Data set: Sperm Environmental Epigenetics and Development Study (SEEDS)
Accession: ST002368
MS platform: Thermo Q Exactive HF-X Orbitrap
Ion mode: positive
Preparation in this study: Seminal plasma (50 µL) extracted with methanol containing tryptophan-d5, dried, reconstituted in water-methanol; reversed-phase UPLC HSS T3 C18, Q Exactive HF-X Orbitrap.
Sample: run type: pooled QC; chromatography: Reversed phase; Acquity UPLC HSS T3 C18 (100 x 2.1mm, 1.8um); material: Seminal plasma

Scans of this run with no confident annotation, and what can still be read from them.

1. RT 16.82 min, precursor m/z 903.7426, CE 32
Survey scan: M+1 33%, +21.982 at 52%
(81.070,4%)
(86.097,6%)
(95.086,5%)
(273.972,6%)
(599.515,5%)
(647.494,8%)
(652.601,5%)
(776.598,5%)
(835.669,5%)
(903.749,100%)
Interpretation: By mass alone: 95.086 C7H11+, 86.097 C5H12N+, 81.070 C6H9+. No confident formula. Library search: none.

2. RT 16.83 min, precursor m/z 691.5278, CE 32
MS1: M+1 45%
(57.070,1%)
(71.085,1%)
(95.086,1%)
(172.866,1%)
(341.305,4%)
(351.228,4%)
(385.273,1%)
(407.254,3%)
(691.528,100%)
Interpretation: Ion formula probably C43H72NaO5+.

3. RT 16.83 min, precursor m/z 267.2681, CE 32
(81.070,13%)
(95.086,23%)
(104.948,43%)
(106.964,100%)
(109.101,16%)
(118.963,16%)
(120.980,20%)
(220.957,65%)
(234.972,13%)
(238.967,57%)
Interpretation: Ion formula probably C18H35O+. Much of the strong signal is not assigned to this ion. The spectrum may be mixed.

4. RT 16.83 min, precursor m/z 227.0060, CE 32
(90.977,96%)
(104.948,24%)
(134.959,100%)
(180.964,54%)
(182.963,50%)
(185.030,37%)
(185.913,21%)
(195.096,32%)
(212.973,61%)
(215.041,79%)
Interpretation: Reads as inorganic or metal-containing ion. (p = 0.80) The spectrum may be mixed.

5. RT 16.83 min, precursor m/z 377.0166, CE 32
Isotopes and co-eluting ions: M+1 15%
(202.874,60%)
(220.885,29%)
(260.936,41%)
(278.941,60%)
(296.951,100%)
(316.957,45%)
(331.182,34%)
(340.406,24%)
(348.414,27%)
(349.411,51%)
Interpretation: Reads as inorganic or metal-containing ion. (p = 0.80)

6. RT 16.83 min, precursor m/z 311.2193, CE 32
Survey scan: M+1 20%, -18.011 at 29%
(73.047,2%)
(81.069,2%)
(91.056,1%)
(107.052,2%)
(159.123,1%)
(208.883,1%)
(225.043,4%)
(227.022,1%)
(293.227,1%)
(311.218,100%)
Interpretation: Probably not a sample metabolite as such: magnesium adduct ion, MgC18H32ONa+. (p = 0.97)

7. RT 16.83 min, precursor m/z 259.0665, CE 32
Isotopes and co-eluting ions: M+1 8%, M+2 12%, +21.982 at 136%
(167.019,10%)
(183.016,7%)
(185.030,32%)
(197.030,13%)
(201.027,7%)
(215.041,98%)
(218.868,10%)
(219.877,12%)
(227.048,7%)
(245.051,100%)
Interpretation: Formula candidates: C8H19O5S2+ (score 0.10, explains 44%). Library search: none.

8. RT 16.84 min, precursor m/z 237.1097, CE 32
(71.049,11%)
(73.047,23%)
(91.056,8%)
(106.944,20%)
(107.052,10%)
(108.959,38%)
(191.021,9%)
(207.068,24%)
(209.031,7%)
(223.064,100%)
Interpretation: Reads as siloxane background ion. (p = 0.95) The spectrum may be mixed.

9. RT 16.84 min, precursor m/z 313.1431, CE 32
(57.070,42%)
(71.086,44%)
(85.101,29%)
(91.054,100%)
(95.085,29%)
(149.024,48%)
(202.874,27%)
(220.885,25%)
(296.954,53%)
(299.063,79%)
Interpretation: By mass alone: 95.085 C7H11+, 91.054 C7H7+, 85.101 C6H13+, 71.086 C5H11+, 57.070 C4H9+. Often a marker: 91.054 (benzyl or tropylium); isomers are possible. No confident formula. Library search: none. The spectrum may be mixed.

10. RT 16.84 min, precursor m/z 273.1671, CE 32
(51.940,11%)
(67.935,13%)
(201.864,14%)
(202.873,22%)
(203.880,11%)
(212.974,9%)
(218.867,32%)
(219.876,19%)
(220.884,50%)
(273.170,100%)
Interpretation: Reads as inorganic or metal-containing ion. (p = 0.80) The spectrum may be mixed.

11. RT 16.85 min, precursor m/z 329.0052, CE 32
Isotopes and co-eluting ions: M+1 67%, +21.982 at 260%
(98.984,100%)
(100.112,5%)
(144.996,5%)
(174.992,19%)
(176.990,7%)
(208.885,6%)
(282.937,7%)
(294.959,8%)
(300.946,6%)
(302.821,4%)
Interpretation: Reads as inorganic or metal-containing ion. (p = 0.80)

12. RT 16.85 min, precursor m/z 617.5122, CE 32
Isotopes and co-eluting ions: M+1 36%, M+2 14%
(313.274,1%) C19H37O3+
(337.235,1%) C18H34NaO4+
(339.282,1%)
(361.274,1%)
(617.511,100%) precursor
Interpretation: Ion formula probably C37H70NaO5+.

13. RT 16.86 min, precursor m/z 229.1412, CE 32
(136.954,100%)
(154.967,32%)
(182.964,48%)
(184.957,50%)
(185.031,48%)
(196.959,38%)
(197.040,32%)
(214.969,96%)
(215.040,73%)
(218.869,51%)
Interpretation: Reads as inorganic or metal-containing ion. (p = 0.80) The spectrum may be mixed.

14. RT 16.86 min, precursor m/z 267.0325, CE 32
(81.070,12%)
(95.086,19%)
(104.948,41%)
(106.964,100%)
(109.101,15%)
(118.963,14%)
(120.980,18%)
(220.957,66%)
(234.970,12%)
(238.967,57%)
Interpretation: Reads as inorganic or metal-containing ion. (p = 0.80) The spectrum may be mixed.

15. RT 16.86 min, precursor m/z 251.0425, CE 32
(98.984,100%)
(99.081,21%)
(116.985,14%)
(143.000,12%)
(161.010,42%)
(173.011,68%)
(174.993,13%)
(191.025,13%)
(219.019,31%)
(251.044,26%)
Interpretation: Reads as metal adduct ion. (p = 0.53) The spectrum may be mixed.

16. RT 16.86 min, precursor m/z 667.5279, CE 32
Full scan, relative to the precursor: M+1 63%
(71.086,2%) C5H11+
(81.070,1%) C6H9+
(95.086,1%) C7H11+
(327.229,3%) C20H32NaO2+
(341.305,4%) C21H41O3+
(346.890,1%)
(366.449,1%)
(369.352,2%) C27H45+
(383.247,1%)
(667.529,100%) precursor
Interpretation: Ion formula probably C41H72NaO5+.

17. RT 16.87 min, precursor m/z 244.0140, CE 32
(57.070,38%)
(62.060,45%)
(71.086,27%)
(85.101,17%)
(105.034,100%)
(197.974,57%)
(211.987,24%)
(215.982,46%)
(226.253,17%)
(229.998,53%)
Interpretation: Precursor loses C2H4 to 215.982. By mass alone: 62.060 C2H8NO+. No confident formula. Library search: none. The spectrum may be mixed.

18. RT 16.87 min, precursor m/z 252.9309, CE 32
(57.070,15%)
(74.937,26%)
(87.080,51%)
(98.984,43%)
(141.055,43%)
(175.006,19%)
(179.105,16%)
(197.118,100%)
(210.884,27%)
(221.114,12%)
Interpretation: No confident formula. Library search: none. The spectrum may be mixed.

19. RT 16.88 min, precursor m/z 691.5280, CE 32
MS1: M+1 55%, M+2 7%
(95.086,1%) C7H11+
(172.866,1%)
(301.141,1%) C16H22NaO4+
(341.303,4%)
(351.230,5%) C22H32NaO2+
(369.354,1%)
(385.272,1%) C23H38NaO3+
(407.256,3%) C25H36NaO3+
(413.266,1%) C24H38NaO4+
(691.529,100%) precursor
Interpretation: Ion formula probably C43H72NaO5+.

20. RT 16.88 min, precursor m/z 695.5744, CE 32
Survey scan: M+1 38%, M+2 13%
(81.069,3%) C6H9+
(95.086,3%) C7H11+
(109.101,3%) C8H13+
(135.117,3%) C10H15+
(147.118,5%) C11H15+
(161.133,3%) C12H17+
(327.229,60%) C20H32NaO2+
(369.352,4%) C27H45+
(695.574,100%) precursor
Interpretation: Probably CE 20:4, C47H76O2, as [M+Na]+. (p = 0.78)

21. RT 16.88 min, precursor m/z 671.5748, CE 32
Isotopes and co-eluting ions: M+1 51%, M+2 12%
(81.070,3%) C6H9+
(95.086,3%) C7H11+
(109.101,3%) C8H13+
(121.101,2%) C9H13+
(135.117,2%) C10H15+
(147.117,3%) C11H15+
(161.134,3%)
(303.229,47%) C18H32NaO2+
(369.354,4%)
(671.577,100%) precursor
Interpretation: A weak lead: CE 18:2, C45H76O2, [M+Na]+. (p = 0.56)

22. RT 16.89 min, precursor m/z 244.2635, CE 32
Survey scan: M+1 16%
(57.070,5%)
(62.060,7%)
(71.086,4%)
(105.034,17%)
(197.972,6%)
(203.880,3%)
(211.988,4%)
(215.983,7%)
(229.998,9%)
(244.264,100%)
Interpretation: C15H34NO+; most likely C15H33NO as [M+H]+. No structure assigned.

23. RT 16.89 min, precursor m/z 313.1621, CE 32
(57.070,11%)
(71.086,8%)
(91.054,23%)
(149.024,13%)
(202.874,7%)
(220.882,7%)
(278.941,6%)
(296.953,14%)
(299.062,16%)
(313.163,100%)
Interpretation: By mass alone: 91.054 C7H7+, 71.086 C5H11+, 57.070 C4H9+. Often a marker: 91.054 (benzyl or tropylium); isomers are possible. No confident formula. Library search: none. The spectrum may be mixed.

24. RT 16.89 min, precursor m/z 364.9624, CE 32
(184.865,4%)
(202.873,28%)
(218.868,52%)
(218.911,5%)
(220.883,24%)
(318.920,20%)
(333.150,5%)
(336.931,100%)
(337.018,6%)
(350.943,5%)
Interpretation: Reads as inorganic or metal-containing ion. (p = 0.80) The spectrum may be mixed.

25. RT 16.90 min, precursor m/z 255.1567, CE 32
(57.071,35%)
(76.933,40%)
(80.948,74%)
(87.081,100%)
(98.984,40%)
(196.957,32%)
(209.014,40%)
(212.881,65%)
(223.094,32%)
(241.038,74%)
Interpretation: By mass alone: 87.081 C5H11O+. No confident formula. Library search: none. The spectrum may be mixed.

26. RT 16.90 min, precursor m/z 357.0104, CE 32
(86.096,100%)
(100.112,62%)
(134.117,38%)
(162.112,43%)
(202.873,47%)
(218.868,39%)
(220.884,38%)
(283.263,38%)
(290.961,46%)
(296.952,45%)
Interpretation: Reads as inorganic or metal-containing ion. (p = 0.80)

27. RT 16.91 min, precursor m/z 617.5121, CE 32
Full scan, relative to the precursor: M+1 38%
(313.273,1%)
(337.238,1%) C20H33O4+
(341.300,1%)
(361.273,1%) C21H38NaO3+
(617.510,100%) precursor
Interpretation: Ion formula probably C37H70NaO5+. (p = 0.51)

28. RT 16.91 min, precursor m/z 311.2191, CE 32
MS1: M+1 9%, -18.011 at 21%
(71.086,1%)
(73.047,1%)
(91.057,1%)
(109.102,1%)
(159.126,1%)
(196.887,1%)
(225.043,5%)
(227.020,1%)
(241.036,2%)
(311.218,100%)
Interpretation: Probably not a sample metabolite as such: magnesium adduct ion, MgC18H32ONa+. (p = 0.97)

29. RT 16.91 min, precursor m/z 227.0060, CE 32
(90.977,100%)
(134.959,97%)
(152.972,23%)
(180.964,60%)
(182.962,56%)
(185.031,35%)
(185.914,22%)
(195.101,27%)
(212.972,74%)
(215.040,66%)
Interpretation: Reads as inorganic or metal-containing ion. (p = 0.80) The spectrum may be mixed.

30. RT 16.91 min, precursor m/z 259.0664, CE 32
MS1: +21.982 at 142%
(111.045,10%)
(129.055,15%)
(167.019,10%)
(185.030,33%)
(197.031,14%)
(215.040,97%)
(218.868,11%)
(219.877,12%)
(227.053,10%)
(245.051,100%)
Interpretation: Formula candidates: C8H19O5S2+ (score 0.16, explains 65%). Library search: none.

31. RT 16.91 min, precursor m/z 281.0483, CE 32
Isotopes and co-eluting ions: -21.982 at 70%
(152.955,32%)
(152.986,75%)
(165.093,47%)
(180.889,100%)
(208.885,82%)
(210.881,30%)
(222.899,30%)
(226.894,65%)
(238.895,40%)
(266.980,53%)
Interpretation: Reads as inorganic or metal-containing ion. (p = 0.80)

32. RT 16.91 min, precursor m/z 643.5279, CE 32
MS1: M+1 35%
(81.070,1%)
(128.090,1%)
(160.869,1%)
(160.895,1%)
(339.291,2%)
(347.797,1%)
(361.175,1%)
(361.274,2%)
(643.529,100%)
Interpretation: C39H72NaO5+; most likely C39H72O5 as [M+Na]+. No structure assigned.

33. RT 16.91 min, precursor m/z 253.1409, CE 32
(74.937,18%)
(87.081,31%) C5H11O+
(98.984,30%)
(141.054,21%) C7H9O3+
(175.007,16%)
(179.107,8%) C11H15O2+
(197.118,69%) C11H17O3+
(210.884,17%)
(211.884,9%)
(253.141,100%) precursor
Interpretation: Ion formula probably C12H22NaO4+. (p = 0.64) The spectrum may be mixed.
Structure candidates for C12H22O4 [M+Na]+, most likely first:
  0.40 Dodecanedioic acid, O=C(O)CCCCCCCCCCC(=O)O
  0.60 other

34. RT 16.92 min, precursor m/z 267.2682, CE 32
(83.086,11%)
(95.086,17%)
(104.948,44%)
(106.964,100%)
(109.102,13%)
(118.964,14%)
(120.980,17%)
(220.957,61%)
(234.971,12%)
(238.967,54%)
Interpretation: Ion formula probably C18H35O+. Much of the strong signal is not assigned to this ion. The spectrum may be mixed.
